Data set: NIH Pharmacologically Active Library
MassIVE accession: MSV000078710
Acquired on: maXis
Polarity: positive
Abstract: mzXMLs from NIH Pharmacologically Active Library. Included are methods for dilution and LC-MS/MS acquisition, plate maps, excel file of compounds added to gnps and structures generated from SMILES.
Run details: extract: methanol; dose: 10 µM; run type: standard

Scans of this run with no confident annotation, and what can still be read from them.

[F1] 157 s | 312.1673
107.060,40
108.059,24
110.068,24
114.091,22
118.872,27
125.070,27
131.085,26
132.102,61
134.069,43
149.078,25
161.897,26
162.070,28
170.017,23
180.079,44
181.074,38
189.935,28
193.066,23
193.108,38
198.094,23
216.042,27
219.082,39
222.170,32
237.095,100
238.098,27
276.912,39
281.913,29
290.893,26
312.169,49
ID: [M+H]+ of C13H21N5O4: Xanthinol, CN(CCO)CC(O)Cn1cnc2c1c(=O)n(C)c(=O)n2C.

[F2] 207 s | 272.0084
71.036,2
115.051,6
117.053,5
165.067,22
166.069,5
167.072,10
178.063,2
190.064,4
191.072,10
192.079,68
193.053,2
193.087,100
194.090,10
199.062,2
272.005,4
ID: Tentative composition C14H11BrN+. (p = 0.60).
Peaks: 192.079 = C14H10N+; 272.005 = precursor

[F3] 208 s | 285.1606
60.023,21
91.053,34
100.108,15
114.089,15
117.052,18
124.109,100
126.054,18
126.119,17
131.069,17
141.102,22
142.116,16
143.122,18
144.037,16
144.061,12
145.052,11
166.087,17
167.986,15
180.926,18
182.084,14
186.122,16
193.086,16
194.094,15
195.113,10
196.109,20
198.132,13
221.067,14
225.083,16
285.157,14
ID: The ion is C17H21N2O2+. This scan alone may not settle the call. Much of the strong signal is not assigned to this ion.

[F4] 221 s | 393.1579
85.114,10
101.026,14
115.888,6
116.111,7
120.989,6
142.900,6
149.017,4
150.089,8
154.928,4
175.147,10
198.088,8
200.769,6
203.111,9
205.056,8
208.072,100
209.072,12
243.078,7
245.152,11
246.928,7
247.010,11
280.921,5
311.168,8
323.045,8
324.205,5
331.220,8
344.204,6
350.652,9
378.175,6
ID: Tentatively Pirfenidone, Cc1ccc(=O)n(-c2ccccc2)c1 (C12H11NO, [2M+Na]+). Another ion of the same compound would help confirm this. (p = 0.57).
Peaks: 150.089 = C7H13NNaO+; 198.088 = C11H13NNaO+; 208.072 = C12H11NNaO+

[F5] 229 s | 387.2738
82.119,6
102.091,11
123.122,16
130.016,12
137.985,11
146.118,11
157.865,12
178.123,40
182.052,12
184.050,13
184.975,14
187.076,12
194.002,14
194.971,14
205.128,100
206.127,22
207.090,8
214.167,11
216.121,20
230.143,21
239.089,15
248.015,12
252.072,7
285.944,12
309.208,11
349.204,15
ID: The ion is C20H36N4NaO2+. This scan alone may not settle the call. Much of the strong signal is not assigned to this ion.

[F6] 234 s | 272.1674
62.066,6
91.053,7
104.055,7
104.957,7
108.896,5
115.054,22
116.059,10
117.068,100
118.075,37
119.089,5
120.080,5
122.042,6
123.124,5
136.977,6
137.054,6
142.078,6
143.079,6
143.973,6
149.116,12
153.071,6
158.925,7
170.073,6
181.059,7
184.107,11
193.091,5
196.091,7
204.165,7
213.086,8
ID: Tentative composition C17H22NO2+. This scan alone may not settle the call. (p = 0.63).
Peaks: 91.053 = C7H7+; 115.054 = C9H7+; 117.068 = C9H9+; 153.071 = C12H9+

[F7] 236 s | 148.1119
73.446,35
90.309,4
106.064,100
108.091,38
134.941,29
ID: Ion C10H14N+, likely [M+H]+ of C10H13N; structure open. (p = 0.82).
Candidates for C10H13N [M+H]+, with the chance of each: 2-Methyltetrahydroquinoline, CC1CCc2ccccc2N1 (0.16); not listed (0.84)
Peaks: 106.064 = C7H8N+

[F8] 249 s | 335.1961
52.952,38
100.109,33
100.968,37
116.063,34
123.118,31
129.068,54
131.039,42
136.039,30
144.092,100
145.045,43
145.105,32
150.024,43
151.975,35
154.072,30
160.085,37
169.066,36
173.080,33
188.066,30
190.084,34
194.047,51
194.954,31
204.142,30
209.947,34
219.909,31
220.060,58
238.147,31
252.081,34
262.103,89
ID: Likely Nitrocaramiphen, CCN(CC)CCOC(=O)C1(c2ccc([N+](=O)[O-])cc2)CCCC1 (C18H26N2O4, [M+H]+). Much of the strong signal is not assigned to this ion.

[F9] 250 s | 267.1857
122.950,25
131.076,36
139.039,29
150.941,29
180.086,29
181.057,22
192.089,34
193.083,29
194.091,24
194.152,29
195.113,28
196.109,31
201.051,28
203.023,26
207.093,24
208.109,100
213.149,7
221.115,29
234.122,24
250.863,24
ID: The ion is C18H23N2+. This scan alone may not settle the call. Much of the strong signal is not assigned to this ion.

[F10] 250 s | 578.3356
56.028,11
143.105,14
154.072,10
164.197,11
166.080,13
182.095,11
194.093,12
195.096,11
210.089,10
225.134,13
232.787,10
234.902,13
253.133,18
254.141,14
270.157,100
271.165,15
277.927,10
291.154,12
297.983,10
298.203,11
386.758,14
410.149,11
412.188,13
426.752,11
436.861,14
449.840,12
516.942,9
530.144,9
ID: [M+H]+ of C32H43N5O5; a weak lead is Dihydroergocryptine, CC(C)CC1C(=O)N2CCCC2C2(O)OC(NC(=O)C3CC4c5cccc6[nH]cc(c56)CC4N(C)C3)(C(C)C)C(=O)N12 or something close to it. Likely class: Ergoline and derivatives. (p = 0.57).
Candidates for C32H43N5O5 [M+H]+, with the chance of each: Dihydroergocryptine, CC(C)CC1C(=O)N2CCCC2C2(O)OC(NC(=O)C3CC4c5cccc6[nH]cc(c56)CC4N(C)C3)(C(C)C)C(=O)N12 (0.57); Epicriptine, CCC(C)C1C(=O)N2CCCC2C2(O)OC(NC(=O)C3CC4c5cccc6[nH]cc(c56)CC4N(C)C3)(C(C)C)C(=O)N12 (0.13); CC(C)CC1C(=O)N2CCCC2C2(O)OC(NC(=O)C3CC4C5=CC=CC6=NC=C(CC4N(C)C3)C56)(C(C)C)C(=O)N12 (0.06); not listed (0.24)
Peaks: 143.105 = C8H15O2+; 166.080 = C4H12N3O4+; 182.095 = C13H12N+; 194.093 = C9H12N3O2+; 195.096 = C6H15N2O5+; 210.089 = C14H12NO+; 225.134 = C10H17N4O2+; 253.133 = C16H17N2O+; 271.165 = C13H23N2O4+; 410.149 = C20H20N5O5+; 412.188 = C22H26N3O5+

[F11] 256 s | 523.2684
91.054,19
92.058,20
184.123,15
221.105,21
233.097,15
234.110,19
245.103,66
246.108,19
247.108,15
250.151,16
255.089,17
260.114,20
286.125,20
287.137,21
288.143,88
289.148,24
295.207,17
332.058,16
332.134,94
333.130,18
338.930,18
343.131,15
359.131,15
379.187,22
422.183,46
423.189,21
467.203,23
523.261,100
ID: Likely COc1cc2nc(N3CCN(C(=O)OCc4ccccc4)C(C(=O)NC(C)(C)C)C3)nc(N)c2cc1OC (C27H34N6O5, [M+H]+). (p = 0.83).
Candidates for C27H34N6O5 [M+H]+, with the chance of each: COc1cc2nc(N3CCN(C(=O)OCc4ccccc4)C(C(=O)NC(C)(C)C)C3)nc(N)c2cc1OC (0.83); not listed (0.17)
Peaks: 91.054 = C7H7+ benzyl/tropylium; 245.103 = C12H13N4O2+; 250.151 = C8H20N5O4+; 260.114 = C12H14N5O2+; 288.143 = C14H18N5O2+; 332.134 = C15H18N5O4+; 359.131 = C17H19N4O5+; 422.183 = C22H24N5O4+; 467.203 = C23H27N6O5+; 523.261 = precursor

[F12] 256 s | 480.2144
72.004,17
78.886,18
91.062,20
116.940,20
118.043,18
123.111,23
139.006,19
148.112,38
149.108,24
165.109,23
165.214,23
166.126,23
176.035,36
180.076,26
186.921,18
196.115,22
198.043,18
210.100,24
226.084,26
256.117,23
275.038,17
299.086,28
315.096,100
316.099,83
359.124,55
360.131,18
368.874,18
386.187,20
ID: Tentatively Nicardipine, COC(=O)C1=C(C)NC(C)=C(C(=O)OCCN(C)Cc2ccccc2)C1c1cccc([N+](=O)[O-])c1 (C26H29N3O6, [M+H]+). Likely class: Pyridines and derivatives. (p = 0.61).
Candidates for C26H29N3O6 [M+H]+, with the chance of each: Nicardipine, COC(=O)C1=C(C)NC(C)=C(C(=O)OCCN(C)Cc2ccccc2)C1c1cccc([N+](=O)[O-])c1 (0.64); CNC(C)C(OC(=O)C1=C(C)NC(C)=C(C(=O)OC)C1c1cccc([N+](=O)[O-])c1)c1ccccc1 (0.05); COC(=O)C1=C(C)NC(C)=C(C(=O)OCCN(C)Cc2ccccc2)C1c1ccc([N+](=O)[O-])cc1 (0.03); COC(=O)C1C(C)=NC(C)=C(C(=O)OCCN(C)Cc2ccccc2)C1c1cccc([N+](=O)[O-])c1 (0.03); not listed (0.25)
Peaks: 148.112 = C10H14N+; 149.108 = C9H13N2+; 176.035 = C9H6NO3+; 180.076 = C8H10N3O2+; 196.115 = C7H18NO5+; 226.084 = C14H12NO2+; 256.117 = C12H18NO5+; 315.096 = C16H15N2O5+; 386.187 = C24H24N3O2+

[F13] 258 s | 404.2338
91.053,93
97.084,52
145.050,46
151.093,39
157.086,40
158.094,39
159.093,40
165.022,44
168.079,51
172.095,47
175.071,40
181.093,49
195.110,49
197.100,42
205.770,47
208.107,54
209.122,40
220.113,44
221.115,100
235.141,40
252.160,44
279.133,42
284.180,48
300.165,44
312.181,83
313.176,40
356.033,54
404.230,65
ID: Tentatively metergoline, CN1CC(CNC(=O)OCc2ccccc2)CC2c3cccc4c3c(cn4C)CC21 (C25H29N3O2, [M+H]+). (p = 0.61).
Candidates for C25H29N3O2 [M+H]+, with the chance of each: metergoline, CN1CC(CNC(=O)OCc2ccccc2)CC2c3cccc4c3c(cn4C)CC21 (0.61); CN1CC(C(Cc2ccccc2)OC(N)=O)CC2c3cccc4c3c(cn4C)CC21 (0.07); not listed (0.32)
Peaks: 91.053 = C7H7+; 168.079 = C12H10N+; 195.110 = C10H15N2O2+; 208.107 = C10H14N3O2+; 220.113 = C16H14N+; 235.141 = C13H19N2O2+; 404.230 = precursor

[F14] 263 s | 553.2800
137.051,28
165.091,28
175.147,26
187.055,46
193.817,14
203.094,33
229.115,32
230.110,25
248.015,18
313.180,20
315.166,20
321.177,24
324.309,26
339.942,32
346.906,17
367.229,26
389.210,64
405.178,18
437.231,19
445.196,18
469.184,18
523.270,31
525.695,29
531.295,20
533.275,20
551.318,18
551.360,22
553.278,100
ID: The ion is C30H42NaO8+. Another ion of the same compound would help confirm this.

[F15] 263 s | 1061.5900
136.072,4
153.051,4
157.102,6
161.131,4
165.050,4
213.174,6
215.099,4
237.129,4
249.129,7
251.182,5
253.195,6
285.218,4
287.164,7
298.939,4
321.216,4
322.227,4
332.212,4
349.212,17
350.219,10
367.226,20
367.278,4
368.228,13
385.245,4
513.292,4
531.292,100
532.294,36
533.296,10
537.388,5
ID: Tentative composition C60H85O16+. Another ion of the same compound would help confirm this. Much of the strong signal is not assigned to this ion.

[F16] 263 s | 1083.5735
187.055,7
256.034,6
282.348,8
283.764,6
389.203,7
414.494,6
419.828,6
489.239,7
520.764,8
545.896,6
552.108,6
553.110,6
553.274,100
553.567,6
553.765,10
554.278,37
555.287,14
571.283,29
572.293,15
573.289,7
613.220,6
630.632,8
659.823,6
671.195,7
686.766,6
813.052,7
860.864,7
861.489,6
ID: The ion is C60H84NaO16+. Another ion of the same compound would help confirm this. Much of the strong signal is not assigned to this ion.

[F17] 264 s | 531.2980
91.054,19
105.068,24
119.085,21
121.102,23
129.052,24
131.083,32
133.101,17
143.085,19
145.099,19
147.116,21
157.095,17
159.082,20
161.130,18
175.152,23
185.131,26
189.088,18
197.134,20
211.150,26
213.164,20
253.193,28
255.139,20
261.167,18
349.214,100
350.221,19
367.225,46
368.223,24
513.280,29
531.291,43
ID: [M+H]+ of C30H42O8; a weak lead is Proscillaridin, CC1OC(OC2C=C3CCC4C(CCC5(C)C(c6ccc(=O)oc6)CCC45O)C3(C)CC2)C(O)C(O)C1O or something close to it. Likely class: Steroids and steroid derivatives. (p = 0.61).
Candidates, with the chance of each: Proscillaridin, CC1OC(OC2C=C3CCC4C(CCC5(C)C(c6ccc(=O)oc6)CCC45O)C3(C)CC2)C(O)C(O)C1O as [M+H]+ (0.61); CC1OC(OC2CCC3(C)C4CCC5(C)C(c6ccc(=O)oc6)CCC5(O)C4CCC3(O)C2)C(O)C(O)C1O as [M+H-H2O]+ (0.14); CC12CCC(OC(=O)CCCCC(=O)O)CC1CCC1C2C(O)CC2(C)C(c3ccc(=O)oc3)CCC12O as [M+H]+ (in silico) (0.03); not listed (0.22)
Peaks: 91.054 = C7H7+; 105.068 = C8H9+; 119.085 = C9H11+; 121.102 = C9H13+; 133.101 = C10H13+; 143.085 = C11H11+; 145.099 = C11H13+; 147.116 = C11H15+; 159.082 = C11H11O+; 185.131 = C14H17+; 189.088 = C12H13O2+; 197.134 = C15H17+; 211.150 = C16H19+; 213.164 = C16H21+; 253.193 = C19H25+; 255.139 = C17H19O2+; 261.167 = C13H25O5+; 349.214 = C24H29O2+; 367.225 = C24H31O3+; 513.280 = C30H41O7+; 531.291 = precursor

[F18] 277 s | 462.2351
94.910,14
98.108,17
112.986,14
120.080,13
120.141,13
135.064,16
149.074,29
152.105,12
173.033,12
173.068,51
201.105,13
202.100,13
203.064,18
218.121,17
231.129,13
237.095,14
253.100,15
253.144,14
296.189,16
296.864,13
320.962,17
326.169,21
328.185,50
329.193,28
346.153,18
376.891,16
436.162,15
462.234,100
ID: The ion is C28H30F2N3O+. Likely class: Benzene and substituted derivatives. (p = 1.00).
Peaks: 201.105 = C14H14F+; 202.100 = C13H13FN+; 203.064 = C13H9F2+; 462.234 = precursor

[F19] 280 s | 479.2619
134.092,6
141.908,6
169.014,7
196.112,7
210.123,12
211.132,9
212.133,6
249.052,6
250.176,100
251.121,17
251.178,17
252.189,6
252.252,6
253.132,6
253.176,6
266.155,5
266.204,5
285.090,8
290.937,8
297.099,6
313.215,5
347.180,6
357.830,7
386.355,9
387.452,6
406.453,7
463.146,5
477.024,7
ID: [M+NH4]+ of C28H29F2N3O; a weak lead is pimozide, O=c1[nH]c2ccccc2n1C1CCN(CCCC(c2ccc(F)cc2)c2ccc(F)cc2)CC1 or something close to it. Another ion of the same compound would help confirm this. (p = 0.52).
Peaks: 249.052 = C17H7F2+; 253.132 = C16H17N2O+; 253.176 = C16H23F2+; 266.155 = C18H20NO+; 347.180 = C24H24FO+
